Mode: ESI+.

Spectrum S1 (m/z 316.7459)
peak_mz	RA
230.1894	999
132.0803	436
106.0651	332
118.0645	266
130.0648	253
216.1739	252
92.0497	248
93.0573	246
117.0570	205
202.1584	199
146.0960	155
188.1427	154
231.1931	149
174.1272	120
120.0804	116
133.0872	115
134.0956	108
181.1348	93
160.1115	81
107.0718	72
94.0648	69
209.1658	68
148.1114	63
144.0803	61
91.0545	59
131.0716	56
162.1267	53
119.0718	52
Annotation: By mass alone: 106.0651 C7H8N+, 94.0648 C6H8N+, 92.0497 C6H6N+, 91.0545 C7H7+. No confident formula. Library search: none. It comes off at 7.3 min.

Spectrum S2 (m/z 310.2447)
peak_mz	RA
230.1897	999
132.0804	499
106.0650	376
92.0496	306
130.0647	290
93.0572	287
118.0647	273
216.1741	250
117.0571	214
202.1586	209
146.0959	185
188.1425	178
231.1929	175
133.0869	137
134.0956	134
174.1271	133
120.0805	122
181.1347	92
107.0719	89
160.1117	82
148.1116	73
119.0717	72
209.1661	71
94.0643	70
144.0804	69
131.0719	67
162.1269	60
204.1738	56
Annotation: By mass alone: 106.0650 C7H8N+, 94.0643 C6H8N+, 92.0496 C6H6N+. No confident formula. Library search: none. It comes off at 7.3 min.

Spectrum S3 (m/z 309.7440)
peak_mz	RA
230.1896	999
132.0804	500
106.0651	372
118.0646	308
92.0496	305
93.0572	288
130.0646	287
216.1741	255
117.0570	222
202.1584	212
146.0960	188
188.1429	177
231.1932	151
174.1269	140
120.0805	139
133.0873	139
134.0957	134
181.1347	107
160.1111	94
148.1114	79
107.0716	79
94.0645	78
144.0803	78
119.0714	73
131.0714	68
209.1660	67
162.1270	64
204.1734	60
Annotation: By mass alone: 106.0651 C7H8N+, 94.0645 C6H8N+, 92.0496 C6H6N+. No confident formula. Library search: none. It comes off at 7.3 min.

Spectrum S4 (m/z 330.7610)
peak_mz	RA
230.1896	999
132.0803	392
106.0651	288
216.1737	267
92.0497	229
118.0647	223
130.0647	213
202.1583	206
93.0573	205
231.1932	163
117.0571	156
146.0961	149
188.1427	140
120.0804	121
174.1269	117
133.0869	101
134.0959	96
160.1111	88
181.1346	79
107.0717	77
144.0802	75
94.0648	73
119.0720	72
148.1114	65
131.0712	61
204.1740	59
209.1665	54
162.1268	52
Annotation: By mass alone: 118.0647 C8H8N+, 106.0651 C7H8N+, 94.0648 C6H8N+, 92.0497 C6H6N+. No confident formula. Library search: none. It comes off at 7.3 min.

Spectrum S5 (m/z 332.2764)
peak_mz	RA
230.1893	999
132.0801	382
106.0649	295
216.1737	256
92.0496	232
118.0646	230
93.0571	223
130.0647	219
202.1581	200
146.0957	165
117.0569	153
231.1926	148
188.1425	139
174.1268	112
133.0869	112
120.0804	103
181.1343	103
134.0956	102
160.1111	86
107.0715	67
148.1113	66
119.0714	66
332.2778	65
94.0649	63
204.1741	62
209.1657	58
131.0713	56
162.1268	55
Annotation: By mass alone: 118.0646 C8H8N+, 106.0649 C7H8N+, 94.0649 C6H8N+, 92.0496 C6H6N+. No confident formula. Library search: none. It comes off at 7.3 min.

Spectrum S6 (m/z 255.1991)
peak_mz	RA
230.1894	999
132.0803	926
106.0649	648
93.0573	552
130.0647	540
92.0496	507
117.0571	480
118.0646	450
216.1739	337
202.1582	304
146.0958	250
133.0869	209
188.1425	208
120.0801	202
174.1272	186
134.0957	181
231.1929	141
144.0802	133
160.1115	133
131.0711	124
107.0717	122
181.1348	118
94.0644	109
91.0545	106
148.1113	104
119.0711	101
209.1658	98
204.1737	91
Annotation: No confident formula. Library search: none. It comes off at 7.3 min.

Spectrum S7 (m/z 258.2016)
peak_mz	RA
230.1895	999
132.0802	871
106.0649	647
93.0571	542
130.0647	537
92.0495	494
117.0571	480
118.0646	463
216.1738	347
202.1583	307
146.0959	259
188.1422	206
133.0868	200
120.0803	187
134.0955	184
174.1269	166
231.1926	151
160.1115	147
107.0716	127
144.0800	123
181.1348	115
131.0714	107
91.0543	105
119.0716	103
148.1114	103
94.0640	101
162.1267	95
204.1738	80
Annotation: No confident formula. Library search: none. It comes off at 7.3 min.

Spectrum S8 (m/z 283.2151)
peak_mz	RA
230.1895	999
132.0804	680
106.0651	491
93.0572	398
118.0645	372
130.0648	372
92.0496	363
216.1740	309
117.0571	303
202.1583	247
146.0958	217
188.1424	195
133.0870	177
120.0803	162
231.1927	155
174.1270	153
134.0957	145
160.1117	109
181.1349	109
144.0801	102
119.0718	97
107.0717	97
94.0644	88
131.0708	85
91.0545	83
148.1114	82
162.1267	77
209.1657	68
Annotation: By mass alone: 118.0645 C8H8N+, 106.0651 C7H8N+, 94.0644 C6H8N+, 92.0496 C6H6N+, 91.0545 C7H7+. Formula candidates: C19H27N2+ (89% of fragment height). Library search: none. It comes off at 7.3 min.

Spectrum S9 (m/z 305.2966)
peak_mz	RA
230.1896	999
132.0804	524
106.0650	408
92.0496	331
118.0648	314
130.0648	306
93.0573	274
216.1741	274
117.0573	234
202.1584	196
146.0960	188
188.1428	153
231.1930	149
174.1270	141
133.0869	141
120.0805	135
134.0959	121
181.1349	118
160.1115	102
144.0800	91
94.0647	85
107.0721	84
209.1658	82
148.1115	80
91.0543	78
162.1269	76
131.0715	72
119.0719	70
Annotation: By mass alone: 106.0650 C7H8N+, 94.0647 C6H8N+, 92.0496 C6H6N+, 91.0543 C7H7+. No confident formula. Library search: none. It comes off at 7.3 min.

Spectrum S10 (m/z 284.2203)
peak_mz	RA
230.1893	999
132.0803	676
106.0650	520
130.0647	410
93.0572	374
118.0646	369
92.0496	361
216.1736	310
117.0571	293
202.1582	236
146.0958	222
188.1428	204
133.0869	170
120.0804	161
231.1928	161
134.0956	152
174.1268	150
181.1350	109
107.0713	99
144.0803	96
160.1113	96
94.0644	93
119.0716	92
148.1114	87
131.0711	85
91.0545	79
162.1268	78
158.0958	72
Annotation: By mass alone: 94.0644 C6H8N+. Formula candidates: C16H30NO3+ (82% of fragment height). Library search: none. It comes off at 7.4 min.

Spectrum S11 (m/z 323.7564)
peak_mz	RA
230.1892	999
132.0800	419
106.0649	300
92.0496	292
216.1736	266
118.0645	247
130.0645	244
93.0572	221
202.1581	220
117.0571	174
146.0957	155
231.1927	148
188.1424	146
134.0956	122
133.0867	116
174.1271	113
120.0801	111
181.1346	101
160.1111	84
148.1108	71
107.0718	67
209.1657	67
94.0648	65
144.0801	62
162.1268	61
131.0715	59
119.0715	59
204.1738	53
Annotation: By mass alone: 118.0645 C8H8N+, 106.0649 C7H8N+, 94.0648 C6H8N+, 92.0496 C6H6N+. No confident formula. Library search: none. It comes off at 7.4 min.

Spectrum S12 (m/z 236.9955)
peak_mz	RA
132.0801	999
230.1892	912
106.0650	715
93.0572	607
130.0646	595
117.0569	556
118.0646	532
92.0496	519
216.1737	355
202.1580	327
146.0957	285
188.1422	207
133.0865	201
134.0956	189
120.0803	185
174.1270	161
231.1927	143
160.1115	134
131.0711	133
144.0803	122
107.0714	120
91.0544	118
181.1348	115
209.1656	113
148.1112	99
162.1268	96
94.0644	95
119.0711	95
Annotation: No confident formula. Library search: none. It comes off at 7.4 min.

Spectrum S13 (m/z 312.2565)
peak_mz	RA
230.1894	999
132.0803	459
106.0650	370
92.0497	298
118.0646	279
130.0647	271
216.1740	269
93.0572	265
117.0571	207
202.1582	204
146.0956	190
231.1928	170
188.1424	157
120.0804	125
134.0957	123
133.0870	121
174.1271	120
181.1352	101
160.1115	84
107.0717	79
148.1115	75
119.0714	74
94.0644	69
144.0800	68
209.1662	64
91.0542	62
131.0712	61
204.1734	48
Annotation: By mass alone: 106.0650 C7H8N+, 94.0644 C6H8N+, 92.0497 C6H6N+, 91.0542 C7H7+. No confident formula. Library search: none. It comes off at 7.4 min.

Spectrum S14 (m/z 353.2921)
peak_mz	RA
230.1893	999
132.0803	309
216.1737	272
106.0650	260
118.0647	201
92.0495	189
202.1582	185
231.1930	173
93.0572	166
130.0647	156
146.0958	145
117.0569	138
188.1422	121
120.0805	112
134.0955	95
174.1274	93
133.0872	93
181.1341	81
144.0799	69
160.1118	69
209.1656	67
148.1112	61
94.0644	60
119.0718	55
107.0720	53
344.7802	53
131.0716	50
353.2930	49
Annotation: By mass alone: 118.0647 C8H8N+, 106.0650 C7H8N+, 94.0644 C6H8N+, 92.0495 C6H6N+. No confident formula. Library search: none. It comes off at 7.4 min.

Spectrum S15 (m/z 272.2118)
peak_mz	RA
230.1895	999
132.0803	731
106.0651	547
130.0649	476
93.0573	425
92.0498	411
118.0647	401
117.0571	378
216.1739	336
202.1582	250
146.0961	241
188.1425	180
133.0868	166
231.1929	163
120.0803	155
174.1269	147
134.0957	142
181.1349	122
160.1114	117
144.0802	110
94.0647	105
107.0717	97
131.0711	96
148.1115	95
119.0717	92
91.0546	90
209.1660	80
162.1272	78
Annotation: Formula candidates: C17H26N3+ (89% of fragment height). Top candidate: [M+H]+ of C17H25N3. If C17H26N3+: fragments: 118.0647 C8H8N+, 106.0651 C7H8N+, 94.0647 C6H8N+, 92.0498 C6H6N+, 91.0546 C7H7+. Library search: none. It comes off at 7.5 min.

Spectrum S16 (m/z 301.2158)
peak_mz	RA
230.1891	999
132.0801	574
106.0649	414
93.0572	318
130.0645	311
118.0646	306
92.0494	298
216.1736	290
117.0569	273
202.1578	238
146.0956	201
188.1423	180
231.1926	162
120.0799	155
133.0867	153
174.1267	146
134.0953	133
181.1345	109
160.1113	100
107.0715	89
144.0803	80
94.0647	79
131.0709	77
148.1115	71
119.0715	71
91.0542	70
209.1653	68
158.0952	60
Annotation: By mass alone: 94.0647 C6H8N+, 92.0494 C6H6N+, 91.0542 C7H7+. No confident formula. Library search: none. It comes off at 7.5 min.

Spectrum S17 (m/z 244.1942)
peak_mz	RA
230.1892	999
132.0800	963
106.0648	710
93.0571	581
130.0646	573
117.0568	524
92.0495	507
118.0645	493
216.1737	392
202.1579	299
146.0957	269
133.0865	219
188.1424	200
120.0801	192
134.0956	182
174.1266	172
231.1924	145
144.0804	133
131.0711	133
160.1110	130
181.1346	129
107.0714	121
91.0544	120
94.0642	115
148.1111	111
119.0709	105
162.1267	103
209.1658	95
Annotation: No confident formula. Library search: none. It comes off at 7.5 min.

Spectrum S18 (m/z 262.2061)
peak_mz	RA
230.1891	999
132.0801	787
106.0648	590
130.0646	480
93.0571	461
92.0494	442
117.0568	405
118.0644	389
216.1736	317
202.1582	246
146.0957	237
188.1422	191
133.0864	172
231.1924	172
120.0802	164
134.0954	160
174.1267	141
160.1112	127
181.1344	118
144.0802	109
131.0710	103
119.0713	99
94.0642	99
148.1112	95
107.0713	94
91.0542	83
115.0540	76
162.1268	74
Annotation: No confident formula. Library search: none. It comes off at 7.5 min.

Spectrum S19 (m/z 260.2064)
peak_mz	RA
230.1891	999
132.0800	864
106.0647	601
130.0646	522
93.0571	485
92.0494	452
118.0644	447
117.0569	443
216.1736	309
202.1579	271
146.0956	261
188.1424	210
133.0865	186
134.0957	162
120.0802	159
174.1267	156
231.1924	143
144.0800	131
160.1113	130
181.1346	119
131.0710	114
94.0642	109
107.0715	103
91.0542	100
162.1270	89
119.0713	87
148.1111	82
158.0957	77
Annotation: No confident formula. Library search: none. It comes off at 7.5 min.

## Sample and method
Source: Lamellodysidea (sponge)
Material: frozen sponge tissue
Setting: Solomon Islands
Method: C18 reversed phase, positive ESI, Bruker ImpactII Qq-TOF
Extract: dichloromethane-methanol (1:1)
Dataset: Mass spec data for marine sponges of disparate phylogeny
